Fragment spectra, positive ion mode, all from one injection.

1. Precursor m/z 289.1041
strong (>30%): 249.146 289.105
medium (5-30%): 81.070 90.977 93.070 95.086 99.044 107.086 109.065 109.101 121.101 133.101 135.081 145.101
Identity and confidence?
C14H18NaO5+; most likely C14H18O5 as [M+Na]+. No structure assigned. tR 3.1 min.
Fragment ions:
  81.070: C6H9+
  93.070: C7H9+
  95.086: C7H11+
  99.044: C5H7O2+
  107.086: C8H11+
  109.065: C7H9O+
  109.101: C8H13+
  135.081: C9H11O+
  145.101: C11H13+
  289.105: C14H18NaO5+ (precursor)

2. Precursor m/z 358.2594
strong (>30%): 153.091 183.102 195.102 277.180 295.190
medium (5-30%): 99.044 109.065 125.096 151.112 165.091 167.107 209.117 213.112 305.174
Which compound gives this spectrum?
C19H36NO5+; most likely C19H32O5 as [M+NH4]+. No structure assigned. tR 3.1 min.
Fragment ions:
  99.044: C5H7O2+
  109.065: C7H9O+
  151.112: C10H15O+
  153.091: C9H13O2+
  165.091: C10H13O2+
  167.107: C10H15O2+
  183.102: C10H15O3+
  195.102: C11H15O3+
  213.112: C11H17O4+
  277.180: C17H25O3+ (loss of C2H11NO2)
  295.190: C17H27O4+ (loss of C2H9NO)

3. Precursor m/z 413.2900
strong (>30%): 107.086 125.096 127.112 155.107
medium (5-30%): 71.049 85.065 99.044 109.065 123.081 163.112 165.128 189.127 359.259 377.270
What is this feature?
Best ion formula, uncertain: C23H41O6+. tR 3.1 min.
Fragment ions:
  71.049: C4H7O+
  85.065: C5H9O+
  99.044: C5H7O2+
  107.086: C8H11+
  109.065: C7H9O+
  127.112: C8H15O+
  155.107: C9H15O2+
  163.112: C11H15O+
  165.128: C11H17O+
  189.127: C13H17O+
  359.259: C23H35O3+ (loss of 3 H2O)
  377.270: C23H37O4+ (loss of 2 H2O)

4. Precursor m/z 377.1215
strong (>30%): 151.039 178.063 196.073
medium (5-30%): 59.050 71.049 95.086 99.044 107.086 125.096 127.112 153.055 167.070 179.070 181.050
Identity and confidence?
C19H21O8+; most likely C19H20O8 as [M+H]+. No structure assigned. tR 3.1 min.
Fragment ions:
  59.050: C3H7O+
  71.049: C4H7O+
  95.086: C7H11+
  99.044: C5H7O2+
  107.086: C8H11+
  127.112: C8H15O+
  151.039: C8H7O3+
  153.055: C8H9O3+
  167.070: C9H11O3+
  178.063: C10H10O3+•
  179.070: C10H11O3+
  181.050: C9H9O4+
  196.073: C10H12O4+•

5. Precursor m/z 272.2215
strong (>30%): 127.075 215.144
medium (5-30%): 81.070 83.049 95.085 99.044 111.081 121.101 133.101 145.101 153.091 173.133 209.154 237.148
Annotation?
C15H30NO3+; most likely C15H26O3 as [M+NH4]+. No structure assigned. tR 3.2 min.
Fragment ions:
  81.070: C6H9+
  83.049: C5H7O+
  95.085: C7H11+
  99.044: C5H7O2+
  111.081: C7H11O+
  127.075: C7H11O2+
  145.101: C11H13+
  173.133: C13H17+ (loss of C2H13NO3)
  209.154: C13H21O2+ (loss of C2H9NO)

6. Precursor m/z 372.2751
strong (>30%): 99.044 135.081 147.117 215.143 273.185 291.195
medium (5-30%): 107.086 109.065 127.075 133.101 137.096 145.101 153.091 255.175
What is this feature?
C20H38NO5+; most likely C20H34O5 as [M+NH4]+. No structure assigned. A better scan would help confirm this. tR 3.2 min.
Fragment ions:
  99.044: C5H7O2+
  107.086: C8H11+
  109.065: C7H9O+
  127.075: C7H11O2+
  135.081: C9H11O+
  137.096: C9H13O+
  145.101: C11H13+
  147.117: C11H15+
  153.091: C9H13O2+
  255.175: C18H23O+
  273.185: C18H25O2+ (loss of C2H13NO3)
  291.195: C18H27O3+ (loss of C2H11NO2)

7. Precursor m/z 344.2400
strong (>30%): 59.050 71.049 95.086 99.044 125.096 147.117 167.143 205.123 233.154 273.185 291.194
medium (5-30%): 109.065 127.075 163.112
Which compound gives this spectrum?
Fragments with one fitting formula: 147.117 C11H15+, 95.086 C7H11+, 71.049 C4H7O+, 59.050 C3H7O+. No confident formula. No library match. tR 3.2 min.

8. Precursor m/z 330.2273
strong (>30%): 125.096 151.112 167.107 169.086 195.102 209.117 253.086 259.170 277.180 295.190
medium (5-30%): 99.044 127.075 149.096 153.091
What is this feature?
Best ion formula, uncertain: C17H32NO5+. tR 3.2 min.
Fragment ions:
  99.044: C5H7O2+
  127.075: C7H11O2+
  149.096: C10H13O+
  151.112: C10H15O+
  153.091: C9H13O2+
  167.107: C10H15O2+
  169.086: C9H13O3+
  259.170: C17H23O2+ (loss of H9NO3)
  277.180: C17H25O3+ (loss of 2 H2O + NH3)
  295.190: C17H27O4+ (loss of H2O + NH3)

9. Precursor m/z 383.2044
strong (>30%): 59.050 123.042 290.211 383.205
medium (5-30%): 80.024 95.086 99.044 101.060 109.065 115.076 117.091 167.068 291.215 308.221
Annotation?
C18H32NaO7+; most likely C18H32O7 as [M+Na]+. No structure assigned. Another ion of the same compound would help confirm this. tR 3.2 min.
Fragment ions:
  59.050: C3H7O+
  95.086: C7H11+
  99.044: C5H7O2+
  101.060: C5H9O2+
  109.065: C7H9O+
  115.076: C6H11O2+
  117.091: C6H13O2+
  123.042: C5H8NaO2+
  167.068: C7H12NaO3+
  383.205: C18H32NaO7+ (precursor)

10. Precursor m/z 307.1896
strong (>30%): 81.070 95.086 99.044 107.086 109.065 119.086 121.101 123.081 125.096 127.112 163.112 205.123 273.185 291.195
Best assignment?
Best ion formula, uncertain: C18H27O4+. tR 3.3 min.
Fragment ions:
  81.070: C6H9+
  95.086: C7H11+
  99.044: C5H7O2+
  107.086: C8H11+
  109.065: C7H9O+
  119.086: C9H11+
  127.112: C8H15O+
  163.112: C11H15O+
  205.123: C13H17O2+

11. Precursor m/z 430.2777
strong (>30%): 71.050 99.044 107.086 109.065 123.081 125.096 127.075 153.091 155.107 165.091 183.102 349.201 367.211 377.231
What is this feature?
C22H40NO7+; most likely C22H36O7 as [M+NH4]+. No structure assigned. A better scan would help confirm this. tR 3.3 min.
Fragment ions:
  71.050: C4H7O+
  99.044: C5H7O2+
  107.086: C8H11+
  109.065: C7H9O+
  127.075: C7H11O2+
  153.091: C9H13O2+
  155.107: C9H15O2+
  165.091: C10H13O2+
  183.102: C10H15O3+
  349.201: C20H29O5+ (loss of C2H11NO2)
  367.211: C20H31O6+ (loss of C2H9NO)
  377.231: C22H33O5+ (loss of 2 H2O + NH3)

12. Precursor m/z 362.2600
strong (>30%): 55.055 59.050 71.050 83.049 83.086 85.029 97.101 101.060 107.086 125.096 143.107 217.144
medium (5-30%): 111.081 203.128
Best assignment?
Fragments with one fitting formula: 107.086 C8H11+, 101.060 C5H9O2+, 97.101 C7H13+, 85.029 C4H5O2+, 83.086 C6H11+, 83.049 C5H7O+, 71.050 C4H7O+, 59.050 C3H7O+, 55.055 C4H7+. No confident formula. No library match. tR 3.3 min.

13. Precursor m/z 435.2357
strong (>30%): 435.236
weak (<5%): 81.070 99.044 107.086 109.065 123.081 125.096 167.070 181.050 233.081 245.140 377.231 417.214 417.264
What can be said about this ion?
Best ion formula, uncertain: C22H36NaO7+. A better scan would help confirm this. tR 3.3 min.
Fragment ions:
  81.070: C6H9+
  99.044: C5H7O2+
  107.086: C8H11+
  109.065: C7H9O+
  167.070: C9H11O3+
  181.050: C9H9O4+
  233.081: C13H13O4+
  245.140: C12H21O5+
  435.236: C22H36NaO7+ (precursor)

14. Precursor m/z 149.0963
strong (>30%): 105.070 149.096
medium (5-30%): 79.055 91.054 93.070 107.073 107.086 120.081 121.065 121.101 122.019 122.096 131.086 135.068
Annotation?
Mass differences fit H2O to 131.086, C2H4 to 121.065, C2H2O to 107.086. Fragments with one fitting formula: 131.086 C10H11+, 120.081 C8H10N+, 107.086 C8H11+, 105.070 C8H9+, 93.070 C7H9+, 91.054 C7H7+, 79.055 C6H7+. No confident formula. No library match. tR 3.3 min.

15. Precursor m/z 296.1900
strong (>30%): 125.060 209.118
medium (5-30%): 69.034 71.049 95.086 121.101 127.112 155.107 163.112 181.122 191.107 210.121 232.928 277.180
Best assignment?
Fragments with one fitting formula: 95.086 C7H11+, 71.049 C4H7O+, 69.034 C4H5O+. No confident formula. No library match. tR 3.3 min.

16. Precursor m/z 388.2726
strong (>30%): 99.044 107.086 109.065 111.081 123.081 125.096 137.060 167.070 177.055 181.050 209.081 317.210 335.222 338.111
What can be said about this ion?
Fragments with one fitting formula: 111.081 C7H11O+, 107.086 C8H11+, 99.044 C5H7O2+. No confident formula. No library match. tR 3.3 min.

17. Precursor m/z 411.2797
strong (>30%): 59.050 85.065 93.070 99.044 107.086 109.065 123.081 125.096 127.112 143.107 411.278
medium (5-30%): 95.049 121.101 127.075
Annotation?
Fragments with one fitting formula: 109.065 C7H9O+, 107.086 C8H11+, 99.044 C5H7O2+, 93.070 C7H9+, 85.065 C5H9O+, 59.050 C3H7O+. No confident formula. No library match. tR 3.3 min.

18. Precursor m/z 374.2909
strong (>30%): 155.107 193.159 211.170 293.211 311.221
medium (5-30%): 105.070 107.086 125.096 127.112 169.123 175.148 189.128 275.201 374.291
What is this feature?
Best ion formula, uncertain: C20H40NO5+. A better scan would help confirm this. tR 3.3 min.
Fragment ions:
  105.070: C8H9+
  107.086: C8H11+
  127.112: C8H15O+
  155.107: C9H15O2+
  169.123: C10H17O2+
  175.148: C13H19+
  189.128: C13H17O+
  193.159: C13H21O+
  211.170: C13H23O2+
  275.201: C18H27O2+ (loss of C2H13NO3)
  293.211: C18H29O3+ (loss of C2H11NO2)
  311.221: C18H31O4+ (loss of C2H9NO)
  374.291: C20H40NO5+ (precursor)

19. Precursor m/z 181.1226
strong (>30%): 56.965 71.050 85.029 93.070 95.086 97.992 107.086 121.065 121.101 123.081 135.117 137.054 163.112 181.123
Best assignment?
Ion formula C11H17O2+; adduct and structure open. tR 3.4 min.
Fragment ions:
  71.050: C4H7O+
  85.029: C4H5O2+ (loss of C7H12)
  93.070: C7H9+ (loss of C4H8O2)
  95.086: C7H11+ (loss of C4H6O2)
  107.086: C8H11+ (loss of C3H6O2)
  121.065: C8H9O+ (loss of C3H8O)
  135.117: C10H15+ (loss of CH2O2)
  163.112: C11H15O+ (loss of H2O)
  181.123: C11H17O2+ (precursor)

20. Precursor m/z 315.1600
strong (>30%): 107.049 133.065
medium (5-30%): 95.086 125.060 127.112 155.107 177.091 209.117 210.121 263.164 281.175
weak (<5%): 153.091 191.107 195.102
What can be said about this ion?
[M+H]+ of C19H22O4; a weak lead is Platyphyllonol, O=C(CCc1ccc(O)cc1)CC(O)CCc1ccc(O)cc1 or something close to it. tR 3.4 min.
Fragment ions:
  95.086: C7H11+
  107.049: C7H7O+
  125.060: C7H9O2+
  127.112: C8H15O+
  133.065: C9H9O+
  153.091: C9H13O2+
  155.107: C9H15O2+
  177.091: C11H13O2+
  191.107: C12H15O2+
  195.102: C11H15O3+
  209.117: C12H17O3+
Structure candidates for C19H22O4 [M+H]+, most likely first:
  Platyphyllonol, O=C(CCc1ccc(O)cc1)CC(O)CCc1ccc(O)cc1 (14%)
  not listed (86%)

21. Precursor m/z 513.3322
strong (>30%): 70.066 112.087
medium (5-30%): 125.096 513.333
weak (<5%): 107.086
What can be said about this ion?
Fragments with one fitting formula: 70.066 C4H8N+. No confident formula. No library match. tR 3.4 min.

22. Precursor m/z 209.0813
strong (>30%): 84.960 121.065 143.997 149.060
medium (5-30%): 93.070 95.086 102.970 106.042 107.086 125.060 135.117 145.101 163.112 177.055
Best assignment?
Ion formula C11H13O4+; adduct and structure open. A better scan would help confirm this. tR 3.4 min.
Fragment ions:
  93.070: C7H9+
  95.086: C7H11+
  106.042: C7H6O+•
  107.086: C8H11+
  121.065: C8H9O+ (loss of C3H4O3)
  125.060: C7H9O2+ (loss of C4H4O2)
  149.060: C9H9O2+ (loss of C2H4O2)
  177.055: C10H9O3+ (loss of CH4O)
Structure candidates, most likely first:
  Genipin, COC(=O)C1=COC(O)C2C(CO)=CCC12 as [M+H-H2O]+ (30%)
  COC(=O)C1=COC2OCC3=CCC1C32 as [M+H]+ (10%)
  not listed (60%)

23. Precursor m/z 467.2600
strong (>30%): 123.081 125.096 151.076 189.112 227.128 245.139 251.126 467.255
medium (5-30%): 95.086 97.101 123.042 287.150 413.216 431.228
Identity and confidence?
Fragments with one fitting formula: 97.101 C7H13+, 95.086 C7H11+. No confident formula. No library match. tR 3.4 min.

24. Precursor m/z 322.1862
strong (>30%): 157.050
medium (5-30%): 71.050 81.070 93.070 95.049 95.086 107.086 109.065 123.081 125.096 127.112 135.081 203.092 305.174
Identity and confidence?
C14H28NO7+; most likely C14H24O7 as [M+NH4]+. No structure assigned. tR 3.4 min.
Fragment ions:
  71.050: C4H7O+
  81.070: C6H9+
  93.070: C7H9+
  95.049: C6H7O+
  95.086: C7H11+
  107.086: C8H11+
  109.065: C7H9O+
  127.112: C8H15O+
  135.081: C9H11O+
  157.050: C7H9O4+
  203.092: C9H15O5+

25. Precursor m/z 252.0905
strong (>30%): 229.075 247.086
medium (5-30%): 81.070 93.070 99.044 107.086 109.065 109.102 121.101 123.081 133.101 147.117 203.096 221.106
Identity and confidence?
Fragments with one fitting formula: 147.117 C11H15+, 109.102 C8H13+, 107.086 C8H11+, 99.044 C5H7O2+, 93.070 C7H9+, 81.070 C6H9+. No confident formula. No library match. tR 3.5 min.

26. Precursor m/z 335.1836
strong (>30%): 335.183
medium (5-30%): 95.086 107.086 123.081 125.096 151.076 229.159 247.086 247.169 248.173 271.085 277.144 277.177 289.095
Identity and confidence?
Fragments with one fitting formula: 107.086 C8H11+, 95.086 C7H11+. No confident formula. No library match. tR 3.5 min.

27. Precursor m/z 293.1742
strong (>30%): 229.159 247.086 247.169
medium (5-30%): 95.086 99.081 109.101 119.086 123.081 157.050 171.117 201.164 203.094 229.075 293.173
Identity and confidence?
Best ion formula, uncertain: C17H25O4+. A better scan would help confirm this. tR 3.5 min.
Fragment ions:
  95.086: C7H11+
  99.081: C6H11O+
  109.101: C8H13+
  119.086: C9H11+
  157.050: C7H9O4+
  171.117: C13H15+
  201.164: C15H21+ (loss of C2H4O4)
  229.159: C16H21O+ (loss of CH2O2 + H2O)
  247.169: C16H23O2+ (loss of CH2O2)
  293.173: C17H25O4+ (precursor)

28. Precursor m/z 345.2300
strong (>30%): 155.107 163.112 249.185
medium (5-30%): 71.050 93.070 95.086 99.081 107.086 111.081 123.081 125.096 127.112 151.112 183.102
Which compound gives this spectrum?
Fragments with one fitting formula: 155.107 C9H15O2+, 151.112 C10H15O+, 111.081 C7H11O+, 107.086 C8H11+, 99.081 C6H11O+, 95.086 C7H11+, 93.070 C7H9+, 71.050 C4H7O+. Tentative formulas, best first: C17H34N2O3P+, score 0.25. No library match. tR 3.5 min.

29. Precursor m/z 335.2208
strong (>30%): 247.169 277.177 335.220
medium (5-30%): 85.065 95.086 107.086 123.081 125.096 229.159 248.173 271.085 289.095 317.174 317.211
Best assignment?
Best ion formula, uncertain: C18H32NaO4+. tR 3.5 min.
Fragment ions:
  85.065: C5H9O+
  95.086: C7H11+
  107.086: C8H11+
  229.159: C16H21O+
  247.169: C16H23O2+ (loss of C2H9NaO2)
  277.177: C15H26NaO3+ (loss of C3H6O)
  317.211: C18H30NaO3+ (loss of H2O)
  335.220: C18H32NaO4+ (precursor)

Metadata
Species: Homo sapiens
Instrument: Q Exactive
Study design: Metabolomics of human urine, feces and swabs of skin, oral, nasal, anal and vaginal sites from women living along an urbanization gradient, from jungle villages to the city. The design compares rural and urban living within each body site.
Sample: clinical group: healthy; method: C18 positive ESI, Q Exactive; material: arm skin; extract: ethanol-water (9:1)
Data set: Amerindians UrbanizationGradient
